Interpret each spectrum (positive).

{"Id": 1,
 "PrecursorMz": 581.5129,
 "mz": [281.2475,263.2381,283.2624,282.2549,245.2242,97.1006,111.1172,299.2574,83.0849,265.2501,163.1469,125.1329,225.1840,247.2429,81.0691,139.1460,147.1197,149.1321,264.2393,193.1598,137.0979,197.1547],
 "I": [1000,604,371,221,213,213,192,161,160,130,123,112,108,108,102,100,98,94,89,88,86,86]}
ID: Tentatively 12-[(Z,12R)-12-hydroxyoctadec-9-enoyl]oxyoctadecanoic acid, CCCCCCC(O)CC=CCCCCCCCC(=O)OC(CCCCCC)CCCCCCCCCCC(=O)O or a related isomer (C36H68O5, [M+H]+). Class: Fatty Acyls. RT = 545 s.
Chance of each structure for C36H68O5 [M+H]+: 24% 12-[(Z,12R)-12-hydroxyoctadec-9-enoyl]oxyoctadecanoic acid, CCCCCCC(O)CC=CCCCCCCCC(=O)OC(CCCCCC)CCCCCCCCCCC(=O)O; 76% none of these
Peaks: 299.2574 C18H35O3+; 283.2624 C18H35O2+; 281.2475 C18H33O2+; 225.1840 C14H25O2+; 163.1469 C12H19+; 149.1321 C11H17+; 125.1329 C9H17+; 111.1172 C8H15+; 97.1006 C7H13+; 83.0849 C6H11+; 81.0691 C6H9+

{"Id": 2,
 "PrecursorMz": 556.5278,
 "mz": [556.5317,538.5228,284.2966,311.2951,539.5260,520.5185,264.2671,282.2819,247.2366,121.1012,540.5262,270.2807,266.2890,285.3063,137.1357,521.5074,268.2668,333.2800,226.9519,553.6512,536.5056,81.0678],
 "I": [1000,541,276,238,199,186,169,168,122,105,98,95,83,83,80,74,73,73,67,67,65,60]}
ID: The ion is C34H70NO4+. A better scan would help confirm this. RT = 560 s

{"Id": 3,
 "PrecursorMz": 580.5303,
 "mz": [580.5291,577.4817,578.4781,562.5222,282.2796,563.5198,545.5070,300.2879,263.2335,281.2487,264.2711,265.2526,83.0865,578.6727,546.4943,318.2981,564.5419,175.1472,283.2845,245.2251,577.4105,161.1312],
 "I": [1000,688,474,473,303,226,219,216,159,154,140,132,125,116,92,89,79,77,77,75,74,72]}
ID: Best ion formula, uncertain: C36H70NO4+. A better scan would help confirm this. RT = 542 s

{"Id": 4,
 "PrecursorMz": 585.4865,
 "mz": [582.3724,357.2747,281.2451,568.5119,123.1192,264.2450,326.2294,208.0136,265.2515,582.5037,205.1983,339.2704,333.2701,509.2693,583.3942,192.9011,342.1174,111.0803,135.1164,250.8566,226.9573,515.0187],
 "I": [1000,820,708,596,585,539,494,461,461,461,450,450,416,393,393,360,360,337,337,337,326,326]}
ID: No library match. No formula scored well. Small ions: 135.1164 C10H15+, 111.0803 C7H11O+. RT = 549 s

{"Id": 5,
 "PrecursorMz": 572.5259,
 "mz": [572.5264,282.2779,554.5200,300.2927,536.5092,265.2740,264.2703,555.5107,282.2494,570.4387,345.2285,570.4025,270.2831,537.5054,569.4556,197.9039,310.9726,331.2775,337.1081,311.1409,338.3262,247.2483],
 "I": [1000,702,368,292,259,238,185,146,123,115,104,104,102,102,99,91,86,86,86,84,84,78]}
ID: Likely the lipid Cer 34:0;O4 (C34H69NO5, [M+H]+). RT = 544 s

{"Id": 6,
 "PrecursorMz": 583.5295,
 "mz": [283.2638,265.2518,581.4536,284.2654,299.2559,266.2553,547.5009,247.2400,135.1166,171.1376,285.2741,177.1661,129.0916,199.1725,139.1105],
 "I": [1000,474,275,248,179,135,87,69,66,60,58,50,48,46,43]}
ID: C36H71O5+; most likely C36H70O5 as [M+H]+. No structure assigned. A better scan would help confirm this. RT = 562 s.
Chance of each structure for C36H70O5 [M+H]+: 29% 12-(7-hydroxyoctadecanoyloxy)octadecanoic acid, CCCCCCCCCCCC(O)CCCCCC(=O)OC(CCCCCC)CCCCCCCCCCC(=O)O; 13% 12-(12-hydroxyoctadecanoyloxy)octadecanoic acid, CCCCCCC(O)CCCCCCCCCCC(=O)OC(CCCCCC)CCCCCCCCCCC(=O)O; 3% 2-(2-hexadecanoyloxyethoxy)ethyl hexadecanoate, CCCCCCCCCCCCCCCC(=O)OCCOCCOC(=O)CCCCCCCCCCCCCCC; 55% none of these
Peaks: 283.2638 C18H35O2+; 265.2518 C18H33O+; 171.1376 C10H19O2+; 139.1105 C9H15O+; 135.1166 C10H15+; 129.0916 C7H13O2+

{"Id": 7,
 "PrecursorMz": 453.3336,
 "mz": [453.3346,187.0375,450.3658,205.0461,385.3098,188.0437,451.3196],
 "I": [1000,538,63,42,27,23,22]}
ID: Best ion formula, uncertain: C28H46NaO3+. A better scan would help confirm this. RT = 544 s

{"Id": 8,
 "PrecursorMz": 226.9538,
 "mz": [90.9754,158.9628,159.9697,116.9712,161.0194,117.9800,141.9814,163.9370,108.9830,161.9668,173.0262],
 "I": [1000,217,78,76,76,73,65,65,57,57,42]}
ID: Likely inorganic or metal-containing ion. RT = 548 s

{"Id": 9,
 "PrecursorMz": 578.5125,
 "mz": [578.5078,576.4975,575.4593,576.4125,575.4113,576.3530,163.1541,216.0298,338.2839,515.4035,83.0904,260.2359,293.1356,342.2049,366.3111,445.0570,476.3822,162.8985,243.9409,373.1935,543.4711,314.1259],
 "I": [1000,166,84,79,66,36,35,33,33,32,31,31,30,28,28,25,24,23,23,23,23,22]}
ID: The ion is C34H69NNaO4+. Another ion of the same compound would help confirm this. RT = 554 s

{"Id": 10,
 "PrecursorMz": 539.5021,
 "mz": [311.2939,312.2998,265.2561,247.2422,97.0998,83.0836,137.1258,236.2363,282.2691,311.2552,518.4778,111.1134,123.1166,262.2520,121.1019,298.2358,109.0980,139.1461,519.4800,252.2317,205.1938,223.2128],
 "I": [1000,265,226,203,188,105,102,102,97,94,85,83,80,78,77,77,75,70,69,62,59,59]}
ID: Best ion formula, uncertain: C34H67O4+. A better scan would help confirm this. RT = 553 s.
Peaks: 311.2939 C20H39O2+; 247.2422 C18H31+; 205.1938 C15H25+; 123.1166 C9H15+; 121.1019 C9H13+

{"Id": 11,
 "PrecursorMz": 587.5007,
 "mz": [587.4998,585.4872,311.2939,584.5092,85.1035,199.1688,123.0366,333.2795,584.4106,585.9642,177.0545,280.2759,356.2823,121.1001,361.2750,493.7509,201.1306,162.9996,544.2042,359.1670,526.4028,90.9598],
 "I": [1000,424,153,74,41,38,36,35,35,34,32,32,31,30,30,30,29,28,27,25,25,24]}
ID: Best ion formula, uncertain: C36H68NaO4+. A better scan would help confirm this. RT = 559 s

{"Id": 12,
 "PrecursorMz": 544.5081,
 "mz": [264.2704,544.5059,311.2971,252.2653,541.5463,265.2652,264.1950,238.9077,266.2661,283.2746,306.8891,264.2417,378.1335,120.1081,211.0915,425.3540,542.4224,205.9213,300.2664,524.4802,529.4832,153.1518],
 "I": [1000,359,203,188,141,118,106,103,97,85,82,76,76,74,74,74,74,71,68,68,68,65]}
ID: Best ion formula, uncertain: C36H66NO2+. RT = 560 s

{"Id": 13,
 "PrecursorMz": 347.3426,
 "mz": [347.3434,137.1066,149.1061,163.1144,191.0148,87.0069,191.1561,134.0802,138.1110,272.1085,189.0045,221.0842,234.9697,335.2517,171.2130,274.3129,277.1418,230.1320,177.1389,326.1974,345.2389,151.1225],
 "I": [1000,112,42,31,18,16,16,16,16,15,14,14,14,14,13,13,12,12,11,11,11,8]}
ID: Best ion formula, uncertain: C23H43N2+. A better scan would help confirm this. RT = 557 s

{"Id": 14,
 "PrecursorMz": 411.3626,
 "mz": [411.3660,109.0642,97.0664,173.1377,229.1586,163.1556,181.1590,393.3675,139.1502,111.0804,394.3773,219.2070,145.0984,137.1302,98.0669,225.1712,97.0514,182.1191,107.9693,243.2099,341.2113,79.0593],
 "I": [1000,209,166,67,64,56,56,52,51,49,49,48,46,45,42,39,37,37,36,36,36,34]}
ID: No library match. No formula scored well. Small ions: 163.1556 C6H19N4O+, 111.0804 C7H11O+. RT = 558 s

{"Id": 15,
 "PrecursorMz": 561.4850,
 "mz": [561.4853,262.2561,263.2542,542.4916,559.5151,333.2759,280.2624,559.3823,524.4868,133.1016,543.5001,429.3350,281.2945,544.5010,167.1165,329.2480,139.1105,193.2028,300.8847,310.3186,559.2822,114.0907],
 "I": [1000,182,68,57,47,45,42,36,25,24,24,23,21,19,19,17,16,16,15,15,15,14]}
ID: The ion is C34H66NaO4+. Another ion of the same compound would help confirm this. RT = 545 s

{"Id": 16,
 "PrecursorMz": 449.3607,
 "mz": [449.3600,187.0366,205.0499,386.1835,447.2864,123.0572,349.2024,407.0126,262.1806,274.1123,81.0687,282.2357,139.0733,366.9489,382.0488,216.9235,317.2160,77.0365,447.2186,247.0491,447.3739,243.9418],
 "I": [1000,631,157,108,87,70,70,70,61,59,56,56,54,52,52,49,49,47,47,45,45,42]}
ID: Best ion formula, uncertain: C26H50NaO4+. Another ion of the same compound would help confirm this. RT = 544 s

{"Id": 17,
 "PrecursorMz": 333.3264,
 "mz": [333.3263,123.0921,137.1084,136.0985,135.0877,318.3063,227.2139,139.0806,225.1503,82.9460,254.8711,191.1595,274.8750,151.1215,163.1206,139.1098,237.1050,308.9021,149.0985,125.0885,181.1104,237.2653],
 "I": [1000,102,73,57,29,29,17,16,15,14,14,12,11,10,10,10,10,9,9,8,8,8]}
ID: The ion is C22H41N2+. RT = 542 s

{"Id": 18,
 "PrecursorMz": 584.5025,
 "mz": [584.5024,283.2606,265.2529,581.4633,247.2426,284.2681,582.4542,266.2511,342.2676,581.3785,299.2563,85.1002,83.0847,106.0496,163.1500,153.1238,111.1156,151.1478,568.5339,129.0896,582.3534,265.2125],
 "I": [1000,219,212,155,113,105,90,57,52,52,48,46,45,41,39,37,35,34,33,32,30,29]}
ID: Best ion formula, uncertain: C36H67NNaO3+. Another ion of the same compound would help confirm this. RT = 561 s

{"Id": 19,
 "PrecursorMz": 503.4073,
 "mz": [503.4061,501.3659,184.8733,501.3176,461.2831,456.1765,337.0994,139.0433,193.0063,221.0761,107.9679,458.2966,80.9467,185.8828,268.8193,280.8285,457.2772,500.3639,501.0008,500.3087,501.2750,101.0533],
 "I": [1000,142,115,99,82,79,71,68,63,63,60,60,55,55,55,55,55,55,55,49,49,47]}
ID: The ion is C30H56NaO4+. Another ion of the same compound would help confirm this. RT = 550 s

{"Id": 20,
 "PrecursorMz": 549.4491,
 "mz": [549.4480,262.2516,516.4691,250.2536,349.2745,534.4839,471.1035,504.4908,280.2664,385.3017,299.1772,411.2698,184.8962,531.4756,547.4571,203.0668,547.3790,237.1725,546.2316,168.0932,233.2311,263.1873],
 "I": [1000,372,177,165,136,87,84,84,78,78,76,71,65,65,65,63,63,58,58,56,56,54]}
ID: Best ion formula, uncertain: C32H62NaO5+. Another ion of the same compound would help confirm this. RT = 544 s

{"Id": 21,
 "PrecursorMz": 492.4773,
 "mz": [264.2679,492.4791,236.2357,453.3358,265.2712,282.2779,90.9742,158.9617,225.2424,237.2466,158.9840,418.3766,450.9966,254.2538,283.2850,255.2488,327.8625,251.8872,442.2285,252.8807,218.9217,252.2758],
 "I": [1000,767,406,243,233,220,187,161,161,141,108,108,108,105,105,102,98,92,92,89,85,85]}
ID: The ion is C32H62NO2+. RT = 553 s

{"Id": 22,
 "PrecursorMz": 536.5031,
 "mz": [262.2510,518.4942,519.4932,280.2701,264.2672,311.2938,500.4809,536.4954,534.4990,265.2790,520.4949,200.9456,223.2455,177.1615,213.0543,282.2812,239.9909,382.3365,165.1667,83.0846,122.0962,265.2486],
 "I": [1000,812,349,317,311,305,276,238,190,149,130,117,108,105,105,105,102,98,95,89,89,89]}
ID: The ion is C34H66NO3+. RT = 562 s

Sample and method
Organism: Homo sapiens
Acquired on: impact
Study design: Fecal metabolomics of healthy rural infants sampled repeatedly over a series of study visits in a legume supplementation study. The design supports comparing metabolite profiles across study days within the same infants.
Extract: ethanol-water (9:1)
Material: feces
Method: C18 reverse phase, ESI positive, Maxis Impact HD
Time: day 12
Clinical group: healthy
Study: Malawi Legume Study
